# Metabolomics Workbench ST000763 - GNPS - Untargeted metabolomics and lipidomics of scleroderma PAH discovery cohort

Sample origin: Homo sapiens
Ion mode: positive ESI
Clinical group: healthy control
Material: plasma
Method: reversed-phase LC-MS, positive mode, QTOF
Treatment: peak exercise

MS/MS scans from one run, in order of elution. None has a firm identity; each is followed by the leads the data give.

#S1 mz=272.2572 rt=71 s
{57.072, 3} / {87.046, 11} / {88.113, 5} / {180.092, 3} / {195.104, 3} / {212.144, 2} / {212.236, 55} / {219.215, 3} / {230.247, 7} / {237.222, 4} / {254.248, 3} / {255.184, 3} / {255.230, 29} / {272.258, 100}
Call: Ion formula probably C16H34NO2+. This scan alone may not settle the call.

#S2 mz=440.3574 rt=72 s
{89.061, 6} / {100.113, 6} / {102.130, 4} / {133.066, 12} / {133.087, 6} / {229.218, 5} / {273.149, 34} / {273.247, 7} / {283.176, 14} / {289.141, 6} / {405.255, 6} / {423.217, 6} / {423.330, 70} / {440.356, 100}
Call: Tentatively CCCCCCCCCCOCCOCCOCCOCCOCCOCCO or a related isomer (C22H46O7, [M+NH4]+). Class: Organooxygen compounds. Estimated probability 0.55.
Ranked candidates for C22H46O7 [M+NH4]+: 55% CCCCCCCCCCOCCOCCOCCOCCOCCOCCO; 4% CC(C)CCCCCCCOCCOCCOCCOCCOCCOCCO; 3% CCCCCC(CCC)COCCOCCOCCOCCOCCOCCO; 38% none of these
Peaks: 440.356 = C22H50NO7+ (precursor); 423.330 = C22H47O7+ (NH3 lost); 283.176 = C12H27O7+; 229.218 = C14H29O2+; 133.087 = C6H13O3+; 133.066 = C9H9O+

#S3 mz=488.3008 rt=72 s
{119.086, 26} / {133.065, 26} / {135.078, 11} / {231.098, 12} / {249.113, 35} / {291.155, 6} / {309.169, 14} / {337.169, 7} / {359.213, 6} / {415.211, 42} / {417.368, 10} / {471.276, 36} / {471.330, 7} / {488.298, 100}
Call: Mass differences fit NH3 to 471.276. By mass alone: 119.086 C9H11+.

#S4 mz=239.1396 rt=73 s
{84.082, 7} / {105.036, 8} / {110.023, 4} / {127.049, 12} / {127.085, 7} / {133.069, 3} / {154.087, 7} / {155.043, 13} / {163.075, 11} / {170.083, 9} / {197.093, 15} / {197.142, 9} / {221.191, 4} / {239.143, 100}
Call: Mass differences fit C3H6 to 197.093. By mass alone: 154.087 C8H12NO2+, 110.023 C5H4NO2+, 84.082 C5H10N+. Commonly read as 84.082 (lysine or pipecolate immonium), though other structures fit.

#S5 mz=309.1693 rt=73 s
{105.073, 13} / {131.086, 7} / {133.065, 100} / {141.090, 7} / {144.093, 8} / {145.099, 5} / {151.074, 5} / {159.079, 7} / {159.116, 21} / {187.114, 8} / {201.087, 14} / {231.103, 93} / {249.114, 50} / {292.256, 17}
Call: Ion formula probably C17H25O5+. This scan alone may not settle the call. Estimated probability 0.73.
Peaks: 249.114 = C14H17O4+ (C3H8O lost); 231.103 = C14H15O3+ (C3H10O2 lost); 133.065 = C9H9O+; 131.086 = C10H11+

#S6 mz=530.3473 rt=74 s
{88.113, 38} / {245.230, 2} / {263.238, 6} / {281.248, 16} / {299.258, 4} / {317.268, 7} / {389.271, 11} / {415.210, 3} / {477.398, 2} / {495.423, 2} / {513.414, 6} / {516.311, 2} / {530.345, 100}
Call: Candidate ion formulas, none certain: C31H48NO6+ (score 0.58, explains 64%). If C31H48NO6+: assigned ions: 415.210 C24H31O6+, 389.271 C24H37O4+, 317.268 C18H37O4+, 299.258 C18H35O3+, 281.248 C18H33O2+, 263.238 C18H31O+, 88.113 C5H14N+.

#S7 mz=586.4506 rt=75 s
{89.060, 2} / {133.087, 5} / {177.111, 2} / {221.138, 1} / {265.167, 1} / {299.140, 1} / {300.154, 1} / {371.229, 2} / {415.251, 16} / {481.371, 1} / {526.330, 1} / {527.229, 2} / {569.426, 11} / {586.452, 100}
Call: Mass differences fit NH3 to 569.426. By mass alone: 133.087 C6H13O3+, 89.060 C4H9O2+. Commonly read as 133.087 (polyethylene glycol unit), though other structures fit.

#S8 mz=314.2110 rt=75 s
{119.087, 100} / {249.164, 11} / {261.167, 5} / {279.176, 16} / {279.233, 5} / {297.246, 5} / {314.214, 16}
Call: C20H28NO2+; most likely C20H24O2 as [M+NH4]+. No structure assigned. Estimated probability 0.79.
Peaks: 314.214 = C20H28NO2+ (precursor); 279.176 = C20H23O+ (H2O + NH3 lost); 249.164 = C19H21+ (CH7NO2 lost); 119.087 = C9H11+

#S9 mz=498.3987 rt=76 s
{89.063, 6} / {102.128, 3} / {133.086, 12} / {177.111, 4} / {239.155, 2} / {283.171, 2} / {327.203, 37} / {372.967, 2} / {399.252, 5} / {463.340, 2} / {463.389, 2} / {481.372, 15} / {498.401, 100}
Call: C25H56NO8+; most likely C25H52O8 as [M+NH4]+. No structure assigned. Class: Organooxygen compounds. Estimated probability 0.96.
Ranked candidates for C25H52O8 [M+NH4]+: 30% CCCCCCCCCCCOCCOCCOCCOCCOCCOCCOCCO; 6% CCCCCCCCCC(C)OCCOCCOCCOCCOCCOCCOCCO (in silico); 64% none of these
Peaks: 498.401 = C25H56NO8+ (precursor); 481.372 = C25H53O8+ (NH3 lost); 327.203 = C14H31O8+; 133.086 = C6H13O3+

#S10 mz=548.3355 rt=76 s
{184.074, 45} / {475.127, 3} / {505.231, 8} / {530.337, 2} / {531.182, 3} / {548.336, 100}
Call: Ion formula probably C27H51NO8P+. Estimated probability 0.82.
Peaks: 548.336 = C27H51NO8P+ (precursor); 184.074 = C5H15NO4P+

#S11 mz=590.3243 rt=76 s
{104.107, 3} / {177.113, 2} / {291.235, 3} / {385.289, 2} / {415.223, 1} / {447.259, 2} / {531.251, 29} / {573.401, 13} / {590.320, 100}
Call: Likely the lipid LPC 22:6 (C30H50NO7P, [M+Na]+). Estimated probability 0.72.
Peaks: 590.320 = C30H50NNaO7P+ (precursor); 531.251 = C27H41NaO7P+ (C3H9N lost); 104.107 = C5H14NO+

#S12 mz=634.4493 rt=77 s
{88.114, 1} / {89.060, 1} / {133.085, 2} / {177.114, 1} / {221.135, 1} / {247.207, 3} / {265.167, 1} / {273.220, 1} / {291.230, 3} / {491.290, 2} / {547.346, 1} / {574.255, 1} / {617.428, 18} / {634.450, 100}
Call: Tentatively Nonoxynol-9, CCCCCCCCCc1ccc(OCCOCCOCCOCCOCCOCCOCCOCCOCCO)cc1 (C33H60O10, [M+NH4]+). Class: Phenol ethers. Estimated probability 0.64.
Ranked candidates for C33H60O10 [M+NH4]+: 64% Nonoxynol-9, CCCCCCCCCc1ccc(OCCOCCOCCOCCOCCOCCOCCOCCOCCO)cc1; 7% CCC(C)CCC(CC)c1ccc(OCCOCCOCCOCCOCCOCCOCCOCCOCCO)cc1; 6% CCC(C)CC(C)(CC)c1ccc(OCCOCCOCCOCCOCCOCCOCCOCCOCCO)cc1; 4% CCCCCCC(C)(C)c1ccc(OCCOCCOCCOCCOCCOCCOCCOCCOCCO)cc1; 19% none of these
Peaks: 634.450 = C33H64NO10+ (precursor); 617.428 = C33H61O10+ (NH3 lost); 547.346 = C28H51O10+ (C5H13N lost); 247.207 = C17H27O+; 177.114 = C8H17O4+; 133.085 = C6H13O3+; 89.060 = C4H9O2+

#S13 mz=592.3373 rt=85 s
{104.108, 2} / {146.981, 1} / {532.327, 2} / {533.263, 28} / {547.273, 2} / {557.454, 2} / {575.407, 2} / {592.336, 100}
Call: Likely the lipid LPC 22:5 (C30H52NO7P, [M+Na]+). Estimated probability 0.71.
Peaks: 592.336 = C30H52NNaO7P+ (precursor); 533.263 = C27H43NaO7P+ (C3H9N lost); 146.981 = C2H5NaO4P+; 104.108 = C5H14NO+

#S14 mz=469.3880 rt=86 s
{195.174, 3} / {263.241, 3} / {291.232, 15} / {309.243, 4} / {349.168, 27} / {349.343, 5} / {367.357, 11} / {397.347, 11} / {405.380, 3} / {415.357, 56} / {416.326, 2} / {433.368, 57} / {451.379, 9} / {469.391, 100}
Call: C28H53O5+; most likely C28H52O5 as [M+H]+. No structure assigned. Estimated probability 0.85.
Peaks: 469.391 = C28H53O5+ (precursor); 451.379 = C28H51O4+ (H2O lost); 433.368 = C28H49O3+ (2 H2O lost); 415.357 = C28H47O2+ (3 H2O lost); 397.347 = C28H45O+ (H8O4 lost); 367.357 = C24H47O2+; 309.243 = C19H33O3+; 195.174 = C13H23O+

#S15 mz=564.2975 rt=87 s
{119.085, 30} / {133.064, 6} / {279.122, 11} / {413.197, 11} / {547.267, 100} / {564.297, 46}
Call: Ion formula probably C33H42NO7+. Estimated probability 0.57.
Peaks: 564.297 = C33H42NO7+ (precursor); 547.267 = C33H39O7+ (NH3 lost); 413.197 = C24H29O6+; 279.122 = C15H19O5+; 119.085 = C9H11+

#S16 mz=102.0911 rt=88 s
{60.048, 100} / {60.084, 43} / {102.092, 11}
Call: Ion formula probably C5H12NO+.

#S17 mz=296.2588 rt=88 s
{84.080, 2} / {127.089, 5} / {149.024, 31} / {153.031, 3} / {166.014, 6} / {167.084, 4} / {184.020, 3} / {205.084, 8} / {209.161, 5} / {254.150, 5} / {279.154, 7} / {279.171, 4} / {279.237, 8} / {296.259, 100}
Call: Ion formula probably C18H34NO2+. This scan alone may not settle the call.

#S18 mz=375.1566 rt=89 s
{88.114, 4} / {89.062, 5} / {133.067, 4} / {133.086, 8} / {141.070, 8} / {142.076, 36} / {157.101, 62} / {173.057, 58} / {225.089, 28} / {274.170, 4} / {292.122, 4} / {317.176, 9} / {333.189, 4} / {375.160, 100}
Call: C22H24NaO4+; most likely C22H24O4 as [M+Na]+. No structure assigned. Estimated probability 0.76.
Peaks: 375.160 = C22H24NaO4+ (precursor); 225.089 = C13H14NaO2+; 173.057 = C9H10NaO2+; 157.101 = C12H13+; 141.070 = C11H9+

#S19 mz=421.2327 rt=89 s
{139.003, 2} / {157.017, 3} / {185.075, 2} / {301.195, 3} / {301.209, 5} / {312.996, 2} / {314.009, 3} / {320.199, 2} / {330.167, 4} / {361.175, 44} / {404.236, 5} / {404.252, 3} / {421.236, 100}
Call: Tentatively Tri(butoxyethyl)phosphate, CCCCOCCOP(=O)(OCCOCCCC)OCCOCCCC or a related isomer (C18H39O7P, [M+Na]+). Another ion of the same compound would help confirm this. Estimated probability 0.56.
Peaks: 421.236 = C18H39NaO7P+ (precursor); 361.175 = C15H31NaO6P+ (C3H8O lost)

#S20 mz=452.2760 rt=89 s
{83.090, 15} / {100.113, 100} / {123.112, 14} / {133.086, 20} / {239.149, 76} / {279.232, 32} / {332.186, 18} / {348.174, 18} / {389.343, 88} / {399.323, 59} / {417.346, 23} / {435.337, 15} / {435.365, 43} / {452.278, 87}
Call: Ion formula probably C21H43NO7P+. The call may need more than this one scan.

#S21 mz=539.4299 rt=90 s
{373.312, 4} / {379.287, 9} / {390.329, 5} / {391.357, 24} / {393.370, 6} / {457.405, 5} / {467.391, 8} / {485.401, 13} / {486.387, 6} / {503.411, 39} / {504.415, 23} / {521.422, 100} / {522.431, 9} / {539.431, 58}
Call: C32H59O6+; most likely C32H58O6 as [M+H]+. No structure assigned. Estimated probability 0.71.
Ranked candidates for C32H58O6 [M+H]+: 11% 13,20-dioxodotriacontanedioic acid, O=C(O)CCCCCCCCCCCC(=O)CCCCCCC(=O)CCCCCCCCCCCC(=O)O; 89% none of these
Peaks: 539.431 = C32H59O6+ (precursor); 521.422 = C32H57O5+ (H2O lost); 503.411 = C32H55O4+ (2 H2O lost); 485.401 = C32H53O3+ (3 H2O lost); 467.391 = C32H51O2+ (H8O4 lost); 457.405 = C31H53O2+ (CH6O4 lost); 391.357 = C26H47O2+; 379.287 = C23H39O4+

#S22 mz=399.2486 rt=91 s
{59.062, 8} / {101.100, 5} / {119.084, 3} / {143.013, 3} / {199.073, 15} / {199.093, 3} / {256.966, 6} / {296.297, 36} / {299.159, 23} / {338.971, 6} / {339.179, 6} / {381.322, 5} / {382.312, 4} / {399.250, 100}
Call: Ion formula C18H40O7P+; adduct and structure open. This scan alone may not settle the call.

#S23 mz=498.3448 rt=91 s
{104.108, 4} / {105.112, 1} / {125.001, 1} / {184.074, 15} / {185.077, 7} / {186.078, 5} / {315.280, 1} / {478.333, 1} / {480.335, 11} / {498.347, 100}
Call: Ion formula probably C24H51NO7P+. What was isolated is the M+2 isotope of that ion.

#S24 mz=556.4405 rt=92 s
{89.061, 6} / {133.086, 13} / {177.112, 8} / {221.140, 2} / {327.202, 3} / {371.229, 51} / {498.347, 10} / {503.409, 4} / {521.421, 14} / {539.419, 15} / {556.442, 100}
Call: Tentatively Octaethylene glycol monododecyl ether, CCCCCCCCCCCCOCCOCCOCCOCCOCCOCCOCCOCCO or a related isomer (C28H58O9, [M+NH4]+). Class: Organooxygen compounds. Estimated probability 0.60.
Ranked candidates for C28H58O9 [M+NH4]+: 60% Octaethylene glycol monododecyl ether, CCCCCCCCCCCCOCCOCCOCCOCCOCCOCCOCCOCCO; 3% CCCCCCCCCCC(C)OCCOCCOCCOCCOCCOCCOCCOCCO (in silico); 37% none of these
Peaks: 556.442 = C28H62NO9+ (precursor); 539.419 = C28H59O9+ (NH3 lost); 371.229 = C16H35O9+; 327.202 = C14H31O8+; 221.140 = C10H21O5+; 177.112 = C8H17O4+; 133.086 = C6H13O3+; 89.061 = C4H9O2+

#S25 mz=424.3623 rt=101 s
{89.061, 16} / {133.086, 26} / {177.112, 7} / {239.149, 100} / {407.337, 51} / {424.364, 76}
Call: Likely Laureth-5, CCCCCCCCCCCCOCCOCCOCCOCCOCCO or a close isomer (C22H46O6, [M+NH4]+). Class: Organooxygen compounds. Estimated probability 0.78.
Ranked candidates for C22H46O6 [M+NH4]+: 78% Laureth-5, CCCCCCCCCCCCOCCOCCOCCOCCOCCO; 4% CCCCCCCCCCC(C)OCCOCCOCCOCCOCCO; 18% none of these
Peaks: 424.364 = C22H50NO6+ (precursor); 407.337 = C22H47O6+ (NH3 lost); 239.149 = C10H23O6+

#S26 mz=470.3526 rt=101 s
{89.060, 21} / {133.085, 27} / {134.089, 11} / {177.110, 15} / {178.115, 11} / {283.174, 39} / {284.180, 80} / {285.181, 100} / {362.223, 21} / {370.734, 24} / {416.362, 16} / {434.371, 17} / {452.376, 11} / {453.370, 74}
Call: By mass alone: 89.060 C4H9O2+. Commonly read as 89.060 (polyethylene glycol unit), though other structures fit.

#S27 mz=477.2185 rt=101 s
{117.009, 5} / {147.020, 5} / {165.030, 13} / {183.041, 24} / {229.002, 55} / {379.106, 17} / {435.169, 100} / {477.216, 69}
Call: Ion formula probably C22H39O7P2+. Class: Benzene and substituted derivatives. Estimated probability 0.74.
Peaks: 477.216 = C22H39O7P2+ (precursor); 435.169 = C19H33O7P2+ (C3H6 lost); 379.106 = C15H25O7P2+ (C7H14 lost); 229.002 = C5H11O6P2+

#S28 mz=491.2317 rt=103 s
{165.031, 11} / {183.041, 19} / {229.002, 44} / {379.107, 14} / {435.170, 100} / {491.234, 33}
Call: Ion formula probably C23H41O7P2+. Class: Benzene and substituted derivatives. Estimated probability 0.59.
Peaks: 491.234 = C23H41O7P2+ (precursor); 435.170 = C19H33O7P2+ (C4H8 lost); 379.107 = C15H25O7P2+; 229.002 = C5H11O6P2+; 165.031 = C5H10O4P+

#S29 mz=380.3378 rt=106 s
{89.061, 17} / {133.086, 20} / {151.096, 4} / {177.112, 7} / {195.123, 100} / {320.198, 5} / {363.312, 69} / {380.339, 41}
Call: Likely 3,6,9,12-Tetraoxatetracosan-1-ol, CCCCCCCCCCCCOCCOCCOCCOCCO or a close isomer (C20H42O5, [M+NH4]+). Class: Organooxygen compounds. Estimated probability 0.79.
Ranked candidates for C20H42O5 [M+NH4]+: 79% 3,6,9,12-Tetraoxatetracosan-1-ol, CCCCCCCCCCCCOCCOCCOCCOCCO; 4% 2-[2-[2-[2-(3-methylundecoxy)ethoxy]ethoxy]ethoxy]ethanol, CCCCCCCCC(C)CCOCCOCCOCCOCCO; 17% none of these
Peaks: 380.339 = C20H46NO5+ (precursor); 363.312 = C20H43O5+ (NH3 lost); 195.123 = C8H19O5+; 151.096 = C6H15O4+
